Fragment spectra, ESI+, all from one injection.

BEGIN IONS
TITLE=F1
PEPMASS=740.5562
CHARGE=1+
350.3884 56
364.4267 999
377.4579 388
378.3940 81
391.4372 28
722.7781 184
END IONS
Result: Tentative composition C42H79NO7P+. Much of the strong signal is not assigned to this ion. tR 58.8 min.

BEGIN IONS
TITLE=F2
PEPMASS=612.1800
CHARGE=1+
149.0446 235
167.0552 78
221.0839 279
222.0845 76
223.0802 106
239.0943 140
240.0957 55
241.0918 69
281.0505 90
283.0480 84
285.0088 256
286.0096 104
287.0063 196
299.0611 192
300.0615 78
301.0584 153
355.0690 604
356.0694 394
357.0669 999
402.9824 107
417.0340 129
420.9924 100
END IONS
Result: Likely siloxane background ion. This scan alone may not settle the call. tR 59.4 min.

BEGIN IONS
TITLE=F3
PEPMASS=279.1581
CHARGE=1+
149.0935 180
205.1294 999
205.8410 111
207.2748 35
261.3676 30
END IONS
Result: Composition C16H23O4+; not identified further. This scan alone may not settle the call. Much of the strong signal is not assigned to this ion. tR 58.8 min.

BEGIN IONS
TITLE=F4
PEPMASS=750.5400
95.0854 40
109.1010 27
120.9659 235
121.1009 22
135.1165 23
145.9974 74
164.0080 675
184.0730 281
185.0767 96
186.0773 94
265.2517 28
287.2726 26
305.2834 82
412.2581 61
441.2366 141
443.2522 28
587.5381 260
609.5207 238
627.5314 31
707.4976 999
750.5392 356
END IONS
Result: Tentative composition C41H78NNaO7P+. Class: Glycerophospholipids. This scan alone may not settle the call. tR 58.8 min.
Annotated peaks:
  95.0854 = C7H11+
  145.9974 = C2H6NNaO3P+
  164.0080 = C2H8NNaO4P+
  305.2834 = C21H37O+
  707.4976 = C39H73NaO7P+ loss of C2H5N
  750.5392 = C41H78NNaO7P+ (precursor)

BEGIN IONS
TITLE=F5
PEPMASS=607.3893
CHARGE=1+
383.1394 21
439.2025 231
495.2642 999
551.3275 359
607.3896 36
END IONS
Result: Ion C38H56O4P+, likely [M+H]+ of C38H55O4P; structure open. Class: Organic phosphoric acids and derivatives. tR 59.4 min.
Structure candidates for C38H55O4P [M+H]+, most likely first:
  16% CC(C)(C)c1ccc(OP(=O)(Oc2ccc(C(C)(C)C)cc2C(C)(C)C)Oc2ccc(C(C)(C)C)cc2C(C)(C)C)cc1 (in silico)
  4% (2-tert-butylphenyl) bis(2,4-ditert-butylphenyl) phosphate, CC(C)(C)c1ccc(OP(=O)(Oc2ccccc2C(C)(C)C)Oc2ccc(C(C)(C)C)cc2C(C)(C)C)c(C(C)(C)C)c1
  80% not listed
Annotated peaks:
  439.2025 = C26H32O4P+
  495.2642 = C30H40O4P+
  551.3275 = C34H48O4P+ loss of C4H8
  607.3896 = C38H56O4P+ (precursor)

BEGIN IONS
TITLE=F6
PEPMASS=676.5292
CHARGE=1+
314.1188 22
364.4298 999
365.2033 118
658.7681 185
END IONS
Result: Composition C37H75NO7P+; not identified further. This scan alone may not settle the call. Much of the strong signal is not assigned to this ion. tR 58.0 min.

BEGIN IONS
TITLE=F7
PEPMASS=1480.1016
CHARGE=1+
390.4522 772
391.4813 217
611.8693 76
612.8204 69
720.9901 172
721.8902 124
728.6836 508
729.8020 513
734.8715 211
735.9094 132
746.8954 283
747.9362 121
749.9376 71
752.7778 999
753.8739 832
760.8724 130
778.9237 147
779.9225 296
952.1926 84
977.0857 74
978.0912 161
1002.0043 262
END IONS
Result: Tentative composition C84H157N2O14P2+. Another ion of the same compound would help confirm this. Much of the strong signal is not assigned to this ion. tR 58.6 min.

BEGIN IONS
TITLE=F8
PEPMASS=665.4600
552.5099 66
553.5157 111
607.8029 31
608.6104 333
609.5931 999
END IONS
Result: Tentative composition C42H64O4P+. The selected precursor is its M+2 isotope peak. tR 59.4 min.

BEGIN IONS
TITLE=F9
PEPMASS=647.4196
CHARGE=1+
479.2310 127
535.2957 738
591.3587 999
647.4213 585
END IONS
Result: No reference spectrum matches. Formula candidates: C30H63O14+ (score 0.34, explains 96%). Precursor loses C4H8 to 591.3587. tR 58.3 min.

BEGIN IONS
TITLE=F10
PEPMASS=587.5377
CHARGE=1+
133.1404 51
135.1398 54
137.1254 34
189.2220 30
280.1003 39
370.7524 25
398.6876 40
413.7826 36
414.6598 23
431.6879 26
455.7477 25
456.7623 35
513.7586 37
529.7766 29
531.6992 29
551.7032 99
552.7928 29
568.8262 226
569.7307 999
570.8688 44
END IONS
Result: Tentative composition C39H71O3+. This scan alone may not settle the call. Much of the strong signal is not assigned to this ion. tR 58.9 min.

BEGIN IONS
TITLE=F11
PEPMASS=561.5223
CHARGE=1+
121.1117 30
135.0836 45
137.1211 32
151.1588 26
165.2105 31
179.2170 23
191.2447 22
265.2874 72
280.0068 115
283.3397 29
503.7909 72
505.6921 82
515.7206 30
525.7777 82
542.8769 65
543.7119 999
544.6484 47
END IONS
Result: Tentative composition C37H69O3+. This scan alone may not settle the call. Much of the strong signal is not assigned to this ion. tR 58.3 min.

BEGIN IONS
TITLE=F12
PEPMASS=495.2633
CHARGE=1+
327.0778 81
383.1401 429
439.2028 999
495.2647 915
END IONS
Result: Tentatively tris(4-tert-butylphenyl) phosphate, CC(C)(C)c1ccc(OP(=O)(Oc2ccc(C(C)(C)C)cc2)Oc2ccc(C(C)(C)C)cc2)cc1 (C30H39O4P, [M+H]+). Class: Organic phosphoric acids and derivatives. tR 59.5 min.
Structure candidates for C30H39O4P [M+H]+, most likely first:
  53% tris(4-tert-butylphenyl) phosphate, CC(C)(C)c1ccc(OP(=O)(Oc2ccc(C(C)(C)C)cc2)Oc2ccc(C(C)(C)C)cc2)cc1
  9% Tris(tert-butylphenyl) phosphate, CC(C)(C)c1ccccc1OP(=O)(Oc1ccccc1C(C)(C)C)Oc1ccccc1C(C)(C)C
  6% tris[4-(2-methylpropyl)phenyl] phosphate, CC(C)Cc1ccc(OP(=O)(Oc2ccc(CC(C)C)cc2)Oc2ccc(CC(C)C)cc2)cc1
  32% not listed
Annotated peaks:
  327.0778 = C18H16O4P+
  383.1401 = C22H24O4P+
  439.2028 = C26H32O4P+ loss of C4H8
  495.2647 = C30H40O4P+ (precursor)

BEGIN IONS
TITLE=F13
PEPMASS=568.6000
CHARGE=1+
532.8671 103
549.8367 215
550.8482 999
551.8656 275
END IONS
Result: Composition C37H78NO2+; not identified further. This scan alone may not settle the call. tR 59.3 min.

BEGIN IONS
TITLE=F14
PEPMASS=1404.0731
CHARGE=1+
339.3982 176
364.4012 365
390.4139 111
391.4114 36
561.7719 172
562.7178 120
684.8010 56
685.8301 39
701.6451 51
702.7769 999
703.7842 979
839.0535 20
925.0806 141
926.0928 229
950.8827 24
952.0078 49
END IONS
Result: Tentative composition C78H153N2O14P2+. Another ion of the same compound would help confirm this. Much of the strong signal is not assigned to this ion. tR 58.3 min.

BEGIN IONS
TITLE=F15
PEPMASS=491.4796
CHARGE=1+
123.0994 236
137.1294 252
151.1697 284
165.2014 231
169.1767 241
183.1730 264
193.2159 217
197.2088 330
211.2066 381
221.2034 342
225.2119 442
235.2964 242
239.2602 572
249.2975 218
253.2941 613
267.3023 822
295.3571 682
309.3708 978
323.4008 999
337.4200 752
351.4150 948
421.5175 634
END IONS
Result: Tentative composition C33H63O2+. This scan alone may not settle the call. Much of the strong signal is not assigned to this ion. tR 58.8 min.

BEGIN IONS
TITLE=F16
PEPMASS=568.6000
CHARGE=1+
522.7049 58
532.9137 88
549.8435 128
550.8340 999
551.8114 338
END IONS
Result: Likely inorganic or metal-containing ion. This scan alone may not settle the call. tR 58.3 min.

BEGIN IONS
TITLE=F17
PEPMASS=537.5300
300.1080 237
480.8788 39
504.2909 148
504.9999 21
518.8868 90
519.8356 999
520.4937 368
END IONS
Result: Composition C34H69N2O2+; not identified further. This scan alone may not settle the call. Much of the strong signal is not assigned to this ion. tR 58.0 min.

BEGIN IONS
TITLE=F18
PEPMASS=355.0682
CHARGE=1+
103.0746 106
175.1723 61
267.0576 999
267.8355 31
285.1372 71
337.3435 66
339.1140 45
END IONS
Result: Likely siloxane background ion. This scan alone may not settle the call. tR 59.3 min.

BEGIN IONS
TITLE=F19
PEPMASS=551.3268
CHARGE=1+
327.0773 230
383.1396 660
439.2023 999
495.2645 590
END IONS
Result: Tentatively bis(2,4-ditert-butylphenyl) phenyl phosphate, CC(C)(C)c1ccc(OP(=O)(Oc2ccccc2)Oc2ccc(C(C)(C)C)cc2C(C)(C)C)c(C(C)(C)C)c1 or a related isomer (C34H47O4P, [M+H]+). Class: Organic phosphoric acids and derivatives. tR 59.5 min.
Structure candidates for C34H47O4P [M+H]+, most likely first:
  34% bis(2,4-ditert-butylphenyl) phenyl phosphate, CC(C)(C)c1ccc(OP(=O)(Oc2ccccc2)Oc2ccc(C(C)(C)C)cc2C(C)(C)C)c(C(C)(C)C)c1
  66% not listed
Annotated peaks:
  327.0773 = C18H16O4P+
  383.1396 = C22H24O4P+
  439.2023 = C26H32O4P+
  495.2645 = C30H40O4P+ loss of C4H8

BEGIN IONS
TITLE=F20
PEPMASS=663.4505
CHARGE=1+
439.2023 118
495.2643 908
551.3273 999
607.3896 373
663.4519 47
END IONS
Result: Likely Tris(2,4-di-tert-butylphenyl)phosphate, CC(C)(C)c1ccc(OP(=O)(Oc2ccc(C(C)(C)C)cc2C(C)(C)C)Oc2ccc(C(C)(C)C)cc2C(C)(C)C)c(C(C)(C)C)c1 (C42H63O4P, [M+H]+). Class: Organic phosphoric acids and derivatives. tR 59.3 min.
Structure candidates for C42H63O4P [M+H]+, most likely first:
  80% Tris(2,4-di-tert-butylphenyl)phosphate, CC(C)(C)c1ccc(OP(=O)(Oc2ccc(C(C)(C)C)cc2C(C)(C)C)Oc2ccc(C(C)(C)C)cc2C(C)(C)C)c(C(C)(C)C)c1
  4% tris(3,5-ditert-butylphenyl) phosphate, CC(C)(C)c1cc(OP(=O)(Oc2cc(C(C)(C)C)cc(C(C)(C)C)c2)Oc2cc(C(C)(C)C)cc(C(C)(C)C)c2)cc(C(C)(C)C)c1
  16% not listed
Annotated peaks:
  439.2023 = C26H32O4P+
  495.2643 = C30H40O4P+
  551.3273 = C34H48O4P+
  607.3896 = C38H56O4P+ loss of C4H8
  663.4519 = C42H64O4P+ (precursor)

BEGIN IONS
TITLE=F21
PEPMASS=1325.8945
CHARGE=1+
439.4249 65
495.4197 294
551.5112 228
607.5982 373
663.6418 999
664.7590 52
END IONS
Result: Tentative composition C84H127O8P2+. Another ion of the same compound would help confirm this. Much of the strong signal is not assigned to this ion. tR 59.5 min.

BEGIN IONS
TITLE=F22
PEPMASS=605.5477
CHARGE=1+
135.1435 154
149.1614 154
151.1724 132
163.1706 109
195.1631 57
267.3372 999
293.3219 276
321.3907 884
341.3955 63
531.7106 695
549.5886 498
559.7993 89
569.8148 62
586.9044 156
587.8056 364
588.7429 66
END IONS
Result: Composition C39H73O4+; not identified further. This scan alone may not settle the call. tR 59.4 min.

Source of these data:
Organism or sample type: Homo sapiens
MS platform: LTQ Orbitrap Velos
Time: 12 h
Method: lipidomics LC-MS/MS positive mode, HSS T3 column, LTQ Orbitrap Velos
Treatment: icMERS-CoV infection
Material: primary human airway epithelial cells
Data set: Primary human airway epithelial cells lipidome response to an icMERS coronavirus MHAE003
Keywords: omics, lipidomics, MERS-CoV, CoronaMassKB
